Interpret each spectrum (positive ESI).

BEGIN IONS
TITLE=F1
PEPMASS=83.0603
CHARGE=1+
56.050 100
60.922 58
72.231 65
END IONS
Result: Composition C4H7N2+; not identified further. Some main peaks are unassigned, so the spectrum may be mixed. It comes off at 9.2 min. Collision energy 53.

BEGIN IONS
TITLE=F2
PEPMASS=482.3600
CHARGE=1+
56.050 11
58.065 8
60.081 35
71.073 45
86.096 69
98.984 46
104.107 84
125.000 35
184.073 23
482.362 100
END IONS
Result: Ion C24H53NO6P+, likely [M+H]+ of C24H52NO6P; structure open. Likely class: Glycerophospholipids. It comes off at 9.2 min. Collision energy 53.
Peaks:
- 482.362 = C24H53NO6P+ (precursor)
- 184.073 = C5H15NO4P+
- 125.000 = C2H6O4P+
- 104.107 = C5H14NO+
- 98.984 = H4O4P+
- 86.096 = C5H12N+
- 60.081 = C3H10N+
- 58.065 = C3H8N+
- 56.050 = C3H6N+

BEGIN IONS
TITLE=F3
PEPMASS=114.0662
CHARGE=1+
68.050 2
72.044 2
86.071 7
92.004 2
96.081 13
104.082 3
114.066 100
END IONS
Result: Composition C4H8N3O+; not identified further. It comes off at 9.3 min. Collision energy 53.

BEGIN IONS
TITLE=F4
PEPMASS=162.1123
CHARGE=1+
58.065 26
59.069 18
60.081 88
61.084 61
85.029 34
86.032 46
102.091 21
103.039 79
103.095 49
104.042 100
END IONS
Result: Composition C7H16NO3+; not identified further. Some main peaks are unassigned, so the spectrum may be mixed. It comes off at 9.3 min. Collision energy 53.

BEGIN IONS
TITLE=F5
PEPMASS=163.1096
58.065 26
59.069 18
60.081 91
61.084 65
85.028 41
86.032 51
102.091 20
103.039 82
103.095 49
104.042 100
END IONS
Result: By mass alone: 103.039 C4H7O3+, 102.091 C5H12NO+, 60.081 C3H10N+, 58.065 C3H8N+. Formula: undetermined. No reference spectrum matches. The spectrum may be mixed. It comes off at 9.3 min. Collision energy 53.

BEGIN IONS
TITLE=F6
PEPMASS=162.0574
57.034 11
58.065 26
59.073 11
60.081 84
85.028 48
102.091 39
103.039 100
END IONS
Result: By mass alone: 102.091 C5H12NO+, 85.028 C4H5O2+, 60.081 C3H10N+, 58.065 C3H8N+, 57.034 C3H5O+. Commonly read as 85.028 (the acylcarnitine marker), though other structures fit. Formula: undetermined. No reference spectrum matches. The spectrum may be mixed. It comes off at 9.3 min. Collision energy 53.

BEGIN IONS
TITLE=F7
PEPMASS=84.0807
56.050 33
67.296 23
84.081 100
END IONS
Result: Composition C5H10N+; not identified further. A better scan would help confirm this. The spectrum may be mixed. It comes off at 9.3 min. Collision energy 53.
Peaks:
- 84.081 = C5H10N+ (precursor)
- 56.050 = C3H6N+ (C2H4 lost)

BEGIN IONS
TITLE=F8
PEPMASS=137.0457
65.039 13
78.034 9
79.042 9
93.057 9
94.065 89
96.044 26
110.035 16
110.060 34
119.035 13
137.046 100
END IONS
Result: Ion C5H5N4O+, likely [M+H]+ of C5H4N4O; structure open. The spectrum may be mixed. It comes off at 9.3 min. Collision energy 53.

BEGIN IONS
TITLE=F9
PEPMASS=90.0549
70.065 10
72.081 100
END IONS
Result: Composition C3H8NO2+; not identified further. Some main peaks are unassigned, so the spectrum may be mixed. The spectrum may be mixed. It comes off at 9.3 min. Collision energy 53.

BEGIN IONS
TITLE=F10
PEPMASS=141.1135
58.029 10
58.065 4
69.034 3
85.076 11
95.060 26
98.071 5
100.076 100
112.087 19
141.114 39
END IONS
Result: Composition C6H13N4+; not identified further. It comes off at 9.3 min. Collision energy 53.

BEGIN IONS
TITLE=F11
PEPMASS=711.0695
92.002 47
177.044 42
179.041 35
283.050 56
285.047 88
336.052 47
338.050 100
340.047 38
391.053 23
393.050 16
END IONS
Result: Formula: undetermined. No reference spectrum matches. It comes off at 9.4 min. Collision energy 53.

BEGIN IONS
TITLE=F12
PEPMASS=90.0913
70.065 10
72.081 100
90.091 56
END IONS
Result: Likely Dimethylethanolamine, CN(C)CCO (C4H11NO, [M+H]+). Likely class: Organonitrogen compounds. It comes off at 9.4 min. Collision energy 53.
Candidates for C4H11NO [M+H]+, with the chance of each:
- 77% Dimethylethanolamine, CN(C)CCO
- 23% other
Peaks:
- 90.091 = C4H12NO+ (precursor)
- 72.081 = C4H10N+ (H2O lost)

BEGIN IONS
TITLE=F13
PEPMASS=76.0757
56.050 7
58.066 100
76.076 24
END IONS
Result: Likely N-Methylethanolamine, CNCCO (C3H9NO, [M+H]+). It comes off at 9.4 min. Collision energy 53.
Candidates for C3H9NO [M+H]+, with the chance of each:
- 74% N-Methylethanolamine, CNCCO
- 4% Trimethylamine N-oxide, C[N+](C)(C)[O-]
- 22% other
Peaks:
- 76.076 = C3H10NO+ (precursor)
- 58.066 = C3H8N+ (H2O lost)

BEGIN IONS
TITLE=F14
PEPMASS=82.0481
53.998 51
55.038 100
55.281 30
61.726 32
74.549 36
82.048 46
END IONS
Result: Composition C4H5N2+; not identified further. What was isolated is the M+1 isotope of that ion. It comes off at 9.4 min. Collision energy 53.

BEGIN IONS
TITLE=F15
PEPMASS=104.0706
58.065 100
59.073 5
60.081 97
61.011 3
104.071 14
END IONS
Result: Ion C4H10NO2+, likely [M+H]+ of C4H9NO2; structure open. The spectrum may be mixed. It comes off at 9.4 min. Collision energy 53.
Peaks:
- 104.071 = C4H10NO2+ (precursor)
- 60.081 = C3H10N+ (CO2 lost)
- 58.065 = C3H8N+ (CH2O2 lost)

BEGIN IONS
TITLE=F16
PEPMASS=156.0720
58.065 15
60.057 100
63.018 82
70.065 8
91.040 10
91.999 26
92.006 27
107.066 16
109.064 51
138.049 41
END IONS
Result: Formula: undetermined. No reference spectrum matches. It comes off at 9.5 min. Collision energy 53.

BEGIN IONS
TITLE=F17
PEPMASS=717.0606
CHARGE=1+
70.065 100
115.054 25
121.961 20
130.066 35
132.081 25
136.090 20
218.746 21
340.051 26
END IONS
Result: By mass alone: 132.081 C9H10N+, 115.054 C9H7+, 70.065 C4H8N+. Commonly read as 70.065 (proline immonium), though other structures fit. Formula: undetermined. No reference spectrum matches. It comes off at 9.5 min. Collision energy 53.

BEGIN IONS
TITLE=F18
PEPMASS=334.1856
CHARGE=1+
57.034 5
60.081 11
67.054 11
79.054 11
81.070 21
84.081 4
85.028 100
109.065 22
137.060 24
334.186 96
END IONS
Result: A weak lead: CAR 8:1;O3, C15H27NO7, [M+H]+. It comes off at 9.5 min. Collision energy 53.
Peaks:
- 334.186 = C15H28NO7+ (precursor)
- 137.060 = C8H9O2+
- 109.065 = C7H9O+
- 85.028 = C4H5O2+
- 84.081 = C5H10N+
- 81.070 = C6H9+
- 79.054 = C6H7+
- 67.054 = C5H7+
- 60.081 = C3H10N+
- 57.034 = C3H5O+

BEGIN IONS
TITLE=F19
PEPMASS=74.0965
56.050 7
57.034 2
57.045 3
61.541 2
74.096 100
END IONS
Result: Composition C4H12N+; not identified further. A better scan would help confirm this. It comes off at 9.5 min. Collision energy 53.

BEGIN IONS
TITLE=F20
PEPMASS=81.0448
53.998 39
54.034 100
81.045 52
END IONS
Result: Ion C4H5N2+, likely [M+H]+ of C4H4N2; structure open. It comes off at 9.5 min. Collision energy 53.
Candidates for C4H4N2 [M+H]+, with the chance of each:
- 29% Pyrimidine, c1cncnc1
- 7% Pyridazine, c1ccnnc1
- 7% Pyrazine, c1cnccn1
- 57% other
Peaks:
- 81.045 = C4H5N2+ (precursor)
- 54.034 = C3H4N+ (HCN lost)

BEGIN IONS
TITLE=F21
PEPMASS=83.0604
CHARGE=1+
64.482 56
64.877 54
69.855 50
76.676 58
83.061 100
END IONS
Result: Composition C4H7N2+; not identified further. A better scan would help confirm this. Some main peaks are unassigned, so the spectrum may be mixed. It comes off at 9.6 min. Collision energy 53.

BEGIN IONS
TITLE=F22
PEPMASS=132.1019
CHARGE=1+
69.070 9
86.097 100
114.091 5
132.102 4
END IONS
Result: Tentatively Isoleucine, CCC(C)C(N)C(=O)O or a related isomer (C6H13NO2, [M+H]+). Likely class: Carboxylic acids and derivatives. It comes off at 9.6 min. Collision energy 53.
Candidates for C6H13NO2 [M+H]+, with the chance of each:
- 26% Isoleucine, CCC(C)C(N)C(=O)O
- 9% Leucine, CC(C)CC(N)C(=O)O
- 3% Norleucine, CCCCC(N)C(=O)O
- 62% other
Peaks:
- 132.102 = C6H14NO2+ (precursor)
- 114.091 = C6H12NO+ (H2O lost)
- 86.097 = C5H12N+ (CH2O2 lost)
- 69.070 = C5H9+ (CH5NO2 lost)

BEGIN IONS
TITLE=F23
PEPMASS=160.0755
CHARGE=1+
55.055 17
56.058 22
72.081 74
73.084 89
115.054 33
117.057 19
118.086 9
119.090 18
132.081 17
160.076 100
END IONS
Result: Ion C10H10NO+, likely [M+H]+ of C10H9NO; structure open. It comes off at 9.6 min. Collision energy 53.

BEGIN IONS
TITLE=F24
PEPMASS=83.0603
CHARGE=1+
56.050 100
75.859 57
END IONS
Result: Ion C4H7N2+, likely [M+H]+ of C4H6N2; structure open. A better scan would help confirm this. It comes off at 9.6 min. Collision energy 53.
Candidates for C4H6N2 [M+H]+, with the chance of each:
- 19% Fomepizole, Cc1cn[nH]c1
- 4% 1-Methylimidazole, Cn1ccnc1
- 77% other
Peaks:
- 56.050 = C3H6N+ (HCN lost)

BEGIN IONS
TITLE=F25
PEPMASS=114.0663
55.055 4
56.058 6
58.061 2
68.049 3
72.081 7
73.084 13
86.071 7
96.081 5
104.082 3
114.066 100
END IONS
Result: Composition C4H8N3O+; not identified further. It comes off at 9.6 min. Collision energy 53.

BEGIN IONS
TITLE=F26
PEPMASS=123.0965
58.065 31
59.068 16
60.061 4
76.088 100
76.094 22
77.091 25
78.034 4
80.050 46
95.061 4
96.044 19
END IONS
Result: Formula: undetermined. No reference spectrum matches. It comes off at 9.6 min. Collision energy 53.

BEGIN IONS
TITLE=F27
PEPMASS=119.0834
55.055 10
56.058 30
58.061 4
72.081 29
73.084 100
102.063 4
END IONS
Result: By mass alone: 72.081 C4H10N+, 55.055 C4H7+. Formula: undetermined. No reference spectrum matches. The spectrum may be mixed. It comes off at 9.6 min. Collision energy 53.

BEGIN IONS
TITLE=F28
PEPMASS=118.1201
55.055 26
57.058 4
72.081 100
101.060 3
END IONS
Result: By mass alone: 72.081 C4H10N+. Formula: undetermined. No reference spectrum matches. The spectrum may be mixed. It comes off at 9.6 min. Collision energy 53.

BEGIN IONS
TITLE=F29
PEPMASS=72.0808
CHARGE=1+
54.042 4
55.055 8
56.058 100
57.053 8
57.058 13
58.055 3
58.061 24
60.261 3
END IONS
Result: Best ion formula, uncertain: C4H10N+. A better scan would help confirm this. Some main peaks are unassigned, so the spectrum may be mixed. It comes off at 9.6 min. Collision energy 53.

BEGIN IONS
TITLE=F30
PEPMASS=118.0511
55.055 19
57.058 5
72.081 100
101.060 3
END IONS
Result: By mass alone: 55.055 C4H7+. Formula: undetermined. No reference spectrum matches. The spectrum may be mixed. It comes off at 9.6 min. Collision energy 53.

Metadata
Mass spectrometer: Thermo Q Exactive Orbitrap
Run type: pooled QC
Run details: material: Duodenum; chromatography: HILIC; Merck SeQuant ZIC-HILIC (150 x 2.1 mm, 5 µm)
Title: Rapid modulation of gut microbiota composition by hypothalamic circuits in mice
